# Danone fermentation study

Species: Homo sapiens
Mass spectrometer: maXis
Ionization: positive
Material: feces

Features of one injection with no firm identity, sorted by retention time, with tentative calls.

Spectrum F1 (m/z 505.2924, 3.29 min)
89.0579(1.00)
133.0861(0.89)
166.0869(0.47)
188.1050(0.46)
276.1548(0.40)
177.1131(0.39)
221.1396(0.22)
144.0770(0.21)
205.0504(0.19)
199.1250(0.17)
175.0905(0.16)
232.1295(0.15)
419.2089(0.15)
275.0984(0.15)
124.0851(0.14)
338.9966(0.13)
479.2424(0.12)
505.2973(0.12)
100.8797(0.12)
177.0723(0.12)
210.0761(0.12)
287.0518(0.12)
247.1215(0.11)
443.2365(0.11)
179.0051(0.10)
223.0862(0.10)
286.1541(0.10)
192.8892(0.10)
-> Fragments with one fitting formula: 166.0869 C9H12NO2+, 133.0861 C6H13O3+. Possible markers: 133.0861 (polyethylene glycol unit). No formula scored well. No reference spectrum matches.

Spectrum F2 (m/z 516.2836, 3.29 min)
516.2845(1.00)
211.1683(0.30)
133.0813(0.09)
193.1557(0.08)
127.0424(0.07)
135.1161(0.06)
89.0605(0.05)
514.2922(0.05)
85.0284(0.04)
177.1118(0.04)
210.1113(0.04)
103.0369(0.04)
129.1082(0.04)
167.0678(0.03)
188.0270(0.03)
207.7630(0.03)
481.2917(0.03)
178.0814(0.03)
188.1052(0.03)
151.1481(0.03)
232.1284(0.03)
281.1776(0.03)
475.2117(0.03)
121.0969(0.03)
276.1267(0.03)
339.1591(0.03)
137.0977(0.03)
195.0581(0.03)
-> Fragments with one fitting formula: 151.1481 C11H19+, 135.1161 C10H15+, 121.0969 C4H13N2O2+, 89.0605 C4H9O2+, 85.0284 C4H5O2+. Possible markers: 89.0605 (polyethylene glycol unit). No formula scored well. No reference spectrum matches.

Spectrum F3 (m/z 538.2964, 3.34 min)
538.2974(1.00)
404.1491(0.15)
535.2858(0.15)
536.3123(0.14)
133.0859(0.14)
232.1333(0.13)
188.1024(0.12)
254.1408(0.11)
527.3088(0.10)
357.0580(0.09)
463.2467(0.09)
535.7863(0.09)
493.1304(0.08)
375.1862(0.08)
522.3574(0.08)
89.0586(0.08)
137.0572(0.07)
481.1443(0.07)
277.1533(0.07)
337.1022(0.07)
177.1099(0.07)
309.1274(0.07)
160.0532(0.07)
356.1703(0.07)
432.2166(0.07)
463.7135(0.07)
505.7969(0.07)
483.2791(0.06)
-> Ion formula probably C26H45NNaO9+. Another ion of the same compound would help confirm this.

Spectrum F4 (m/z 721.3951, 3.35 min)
721.3947(1.00) [C43H53N4O6+ (precursor)]
718.3921(0.18)
89.0579(0.17)
181.0479(0.16) [C7H7N3O3+•]
710.9009(0.12)
719.3826(0.12)
337.1002(0.11)
719.4208(0.10)
349.1901(0.09) [C22H25N2O2+]
543.6077(0.08)
472.2100(0.08) [C29H30NO5+]
712.4216(0.08)
305.1713(0.08) [C13H25N2O6+]
423.2362(0.07)
399.1181(0.07)
371.1963(0.07) [C21H27N2O4+]
287.1227(0.07) [C12H19N2O6+]
718.8636(0.07)
718.9115(0.07)
413.1813(0.07) [C21H25N4O5+]
543.7328(0.07)
428.1422(0.07) [C30H20O3+•]
391.1440(0.06) [C26H19N2O2+]
225.0881(0.06) [C13H11N3O+•]
710.3838(0.06)
483.2065(0.06)
378.1949(0.06) [C26H24N3+]
396.1119(0.06) [C27H14N3O+]
-> Ion formula probably C43H53N4O6+. Confidence 0.59.
Candidates for C43H52N4O6 [M+H]+, with the chance of each: CCC1CC2CN3CCc4c([nH]c5c(-c6c(OC)ccc7c8c([nH]c67)C6(C(=O)OC)CC7CC(CC)C6N(CC8)C7)c(O)ccc45)C(C(=O)OC)(C2)C13, p=14%; not listed, p=86%

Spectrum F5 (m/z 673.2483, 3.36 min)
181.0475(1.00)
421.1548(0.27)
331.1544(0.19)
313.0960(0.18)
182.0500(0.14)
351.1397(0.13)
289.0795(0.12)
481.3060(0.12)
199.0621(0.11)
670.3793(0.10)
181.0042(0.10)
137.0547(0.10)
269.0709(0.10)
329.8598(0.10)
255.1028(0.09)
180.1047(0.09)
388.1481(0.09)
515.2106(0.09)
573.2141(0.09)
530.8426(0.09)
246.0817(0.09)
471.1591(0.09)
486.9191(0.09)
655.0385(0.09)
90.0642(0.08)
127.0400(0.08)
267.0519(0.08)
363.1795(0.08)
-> Ion formula probably C34H41O14+. This scan alone may not settle the call. Much of the strong signal is not assigned to this ion.

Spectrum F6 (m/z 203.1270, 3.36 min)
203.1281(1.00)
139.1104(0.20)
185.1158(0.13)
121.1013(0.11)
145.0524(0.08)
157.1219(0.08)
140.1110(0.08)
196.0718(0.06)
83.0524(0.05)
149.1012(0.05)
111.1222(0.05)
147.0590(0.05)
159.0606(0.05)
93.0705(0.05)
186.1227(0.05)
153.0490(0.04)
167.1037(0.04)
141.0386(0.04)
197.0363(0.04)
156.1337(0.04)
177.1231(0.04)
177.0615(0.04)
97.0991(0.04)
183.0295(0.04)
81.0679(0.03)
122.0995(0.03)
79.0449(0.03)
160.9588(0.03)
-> Ion formula probably C10H19O4+.

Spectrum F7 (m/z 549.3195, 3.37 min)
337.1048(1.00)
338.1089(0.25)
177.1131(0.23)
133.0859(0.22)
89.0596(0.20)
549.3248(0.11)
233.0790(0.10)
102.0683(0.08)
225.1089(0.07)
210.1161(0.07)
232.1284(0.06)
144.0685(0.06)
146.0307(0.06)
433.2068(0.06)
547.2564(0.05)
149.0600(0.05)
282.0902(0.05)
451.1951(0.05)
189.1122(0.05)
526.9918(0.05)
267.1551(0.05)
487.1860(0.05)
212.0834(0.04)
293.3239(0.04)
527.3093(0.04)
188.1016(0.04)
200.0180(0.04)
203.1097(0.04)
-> Fragments with one fitting formula: 133.0859 C6H13O3+, 89.0596 C4H9O2+. Possible markers: 133.0859 (polyethylene glycol unit), 89.0596 (polyethylene glycol unit). No formula scored well. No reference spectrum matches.

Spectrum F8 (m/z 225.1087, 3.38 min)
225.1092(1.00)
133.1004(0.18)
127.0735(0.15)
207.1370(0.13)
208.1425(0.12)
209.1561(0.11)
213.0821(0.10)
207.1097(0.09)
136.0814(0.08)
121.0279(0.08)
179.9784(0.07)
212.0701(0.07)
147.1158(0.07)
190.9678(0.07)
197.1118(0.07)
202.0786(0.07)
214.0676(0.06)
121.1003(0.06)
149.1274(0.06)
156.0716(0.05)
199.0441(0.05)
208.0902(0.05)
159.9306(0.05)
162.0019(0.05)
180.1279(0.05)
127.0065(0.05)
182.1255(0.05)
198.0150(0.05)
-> Ion formula probably C10H18NaO4+. Another ion of the same compound would help confirm this.

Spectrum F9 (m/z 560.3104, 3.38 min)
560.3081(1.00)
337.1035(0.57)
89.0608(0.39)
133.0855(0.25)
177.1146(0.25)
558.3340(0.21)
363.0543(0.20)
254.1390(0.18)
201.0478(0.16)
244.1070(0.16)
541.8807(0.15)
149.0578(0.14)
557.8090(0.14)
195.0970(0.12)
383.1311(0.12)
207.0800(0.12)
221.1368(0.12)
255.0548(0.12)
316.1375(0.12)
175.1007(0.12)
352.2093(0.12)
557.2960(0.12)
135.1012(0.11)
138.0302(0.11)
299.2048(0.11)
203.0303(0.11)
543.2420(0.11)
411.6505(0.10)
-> Fragments with one fitting formula: 135.1012 C6H15O3+. No formula scored well. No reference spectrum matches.

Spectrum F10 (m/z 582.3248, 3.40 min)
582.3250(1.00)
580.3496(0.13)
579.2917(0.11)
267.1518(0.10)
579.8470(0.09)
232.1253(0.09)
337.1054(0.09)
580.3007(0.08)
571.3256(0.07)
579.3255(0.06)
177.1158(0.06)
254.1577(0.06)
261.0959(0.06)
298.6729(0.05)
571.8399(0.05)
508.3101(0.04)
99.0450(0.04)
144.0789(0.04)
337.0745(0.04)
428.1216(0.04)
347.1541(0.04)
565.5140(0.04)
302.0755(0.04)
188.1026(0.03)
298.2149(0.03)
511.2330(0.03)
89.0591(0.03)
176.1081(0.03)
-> Ion formula probably C28H49NNaO10+. Another ion of the same compound would help confirm this.

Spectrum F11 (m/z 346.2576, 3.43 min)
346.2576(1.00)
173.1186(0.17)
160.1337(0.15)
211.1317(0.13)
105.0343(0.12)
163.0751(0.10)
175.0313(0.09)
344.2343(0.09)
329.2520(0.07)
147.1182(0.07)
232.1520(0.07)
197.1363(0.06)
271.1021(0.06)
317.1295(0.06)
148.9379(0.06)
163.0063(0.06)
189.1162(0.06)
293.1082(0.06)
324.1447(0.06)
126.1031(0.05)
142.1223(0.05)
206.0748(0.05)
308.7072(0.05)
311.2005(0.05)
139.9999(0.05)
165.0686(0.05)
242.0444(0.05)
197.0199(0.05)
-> Ion formula probably C18H36NO5+. This scan alone may not settle the call.

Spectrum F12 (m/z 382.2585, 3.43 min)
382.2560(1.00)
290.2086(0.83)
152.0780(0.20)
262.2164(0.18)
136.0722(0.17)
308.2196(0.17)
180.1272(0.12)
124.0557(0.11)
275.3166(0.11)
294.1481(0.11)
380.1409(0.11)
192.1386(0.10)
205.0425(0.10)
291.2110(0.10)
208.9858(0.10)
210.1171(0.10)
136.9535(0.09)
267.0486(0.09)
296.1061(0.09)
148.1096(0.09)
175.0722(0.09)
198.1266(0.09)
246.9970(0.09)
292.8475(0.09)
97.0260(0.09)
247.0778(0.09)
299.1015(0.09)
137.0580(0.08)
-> Ion formula probably C21H36NO5+.

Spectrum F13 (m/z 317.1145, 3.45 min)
149.0586(1.00) [C9H9O2+]
105.0328(0.25) [C7H5O+]
107.0487(0.17) [C7H7O+]
150.0620(0.13)
315.1742(0.10)
317.1142(0.09) [C15H22ClO5+ (precursor)]
260.0955(0.06)
98.9738(0.05)
267.0419(0.05)
185.0317(0.04)
-> Ion C15H22ClO5+, likely [M+H]+ of C15H21ClO5; structure open. This scan alone may not settle the call. Confidence 0.79.
Candidates for C15H21ClO5 [M+H]+, with the chance of each: 2-[2-[2-(2-chloroethoxy)ethoxy]ethoxy]ethyl benzoate, O=C(OCCOCCOCCOCCCl)c1ccccc1 (in silico), p=10%; not listed, p=90%

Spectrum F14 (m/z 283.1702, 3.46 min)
107.0497(1.00) [C7H7O+]
147.0797(0.21) [C10H11O+]
283.1703(0.19) [C19H23O2+ (precursor)]
189.1267(0.18) [C13H17O+]
281.2152(0.10)
221.1543(0.08)
190.1301(0.07)
209.0585(0.07)
271.7906(0.07)
133.0660(0.07)
164.0402(0.07)
264.1240(0.07)
266.2176(0.07)
108.0485(0.07)
215.0209(0.06)
223.0165(0.06)
177.0837(0.06)
119.0855(0.06) [C9H11+]
135.1174(0.06) [C10H15+]
174.0709(0.06)
121.0638(0.05) [C8H9O+]
181.0856(0.05)
277.0860(0.05)
80.0514(0.05)
149.0528(0.05)
150.9836(0.05)
168.0718(0.05)
247.1703(0.05)
-> Ion formula probably C19H23O2+. This scan alone may not settle the call. Confidence 0.81.

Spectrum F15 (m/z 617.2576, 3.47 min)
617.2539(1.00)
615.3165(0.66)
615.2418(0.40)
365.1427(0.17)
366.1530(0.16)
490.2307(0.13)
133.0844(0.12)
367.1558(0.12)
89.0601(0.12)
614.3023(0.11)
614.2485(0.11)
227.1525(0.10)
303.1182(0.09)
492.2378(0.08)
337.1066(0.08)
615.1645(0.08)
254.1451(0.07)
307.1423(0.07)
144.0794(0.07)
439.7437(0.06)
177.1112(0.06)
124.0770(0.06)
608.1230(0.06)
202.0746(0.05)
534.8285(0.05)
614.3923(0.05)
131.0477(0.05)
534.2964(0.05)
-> Ion formula probably C30H42NaO12+. This scan alone may not settle the call.
